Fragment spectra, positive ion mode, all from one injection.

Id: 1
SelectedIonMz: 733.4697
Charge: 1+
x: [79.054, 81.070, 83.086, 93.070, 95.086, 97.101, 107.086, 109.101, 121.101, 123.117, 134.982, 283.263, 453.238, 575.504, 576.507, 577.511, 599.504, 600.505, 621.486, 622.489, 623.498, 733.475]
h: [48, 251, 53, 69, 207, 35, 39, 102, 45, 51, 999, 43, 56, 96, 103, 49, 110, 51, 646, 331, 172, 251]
Low-mass fragments fit 109.101 C8H13+, 95.086 C7H11+, 81.070 C6H9+. Observed at 6.9 min.

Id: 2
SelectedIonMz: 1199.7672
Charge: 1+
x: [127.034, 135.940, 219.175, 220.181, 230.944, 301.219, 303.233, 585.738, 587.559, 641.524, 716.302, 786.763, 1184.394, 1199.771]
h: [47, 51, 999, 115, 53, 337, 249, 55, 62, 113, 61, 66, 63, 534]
[M+Na]+ of C73H108O12, probably Antioxidant 1010, CC(C)(C)c1cc(CCC(=O)OCC(COC(=O)CCc2cc(C(C)(C)C)c(O)c(C(C)(C)C)c2)(COC(=O)CCc2cc(C(C)(C)C)c(O)c(C(C)(C)C)c2)COC(=O)CCc2cc(C(C)(C)C)c(O)c(C(C)(C)C)c2)cc(C(C)(C)C)c1O. A better scan would help confirm this. Estimated probability 0.88. Observed at 7.0 min.
Chance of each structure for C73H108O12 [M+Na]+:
- 0.88 Antioxidant 1010, CC(C)(C)c1cc(CCC(=O)OCC(COC(=O)CCc2cc(C(C)(C)C)c(O)c(C(C)(C)C)c2)(COC(=O)CCc2cc(C(C)(C)C)c(O)c(C(C)(C)C)c2)COC(=O)CCc2cc(C(C)(C)C)c(O)c(C(C)(C)C)c2)cc(C(C)(C)C)c1O
- 0.12 none of these

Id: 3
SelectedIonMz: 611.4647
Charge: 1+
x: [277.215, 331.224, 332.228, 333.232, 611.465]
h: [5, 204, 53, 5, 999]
Ion formula probably C37H64NaO5+. Observed at 7.0 min.

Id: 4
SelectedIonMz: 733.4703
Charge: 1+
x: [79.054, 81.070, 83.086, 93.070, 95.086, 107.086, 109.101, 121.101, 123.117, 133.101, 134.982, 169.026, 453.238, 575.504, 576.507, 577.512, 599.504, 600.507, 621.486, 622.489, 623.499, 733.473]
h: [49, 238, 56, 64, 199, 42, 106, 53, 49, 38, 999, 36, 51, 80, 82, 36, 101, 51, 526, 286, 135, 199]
Low-mass fragments fit 109.101 C8H13+, 95.086 C7H11+, 81.070 C6H9+. Observed at 7.0 min.

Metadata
Species: Zea mays
Mass spectrometer: Q-Exactive
Preparation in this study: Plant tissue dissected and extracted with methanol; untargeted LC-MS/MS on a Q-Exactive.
Treatment: untreated control
Material: corn plant tissue
Extract: methanol
Dataset: Corn-Bacillus Interaction V
Keywords: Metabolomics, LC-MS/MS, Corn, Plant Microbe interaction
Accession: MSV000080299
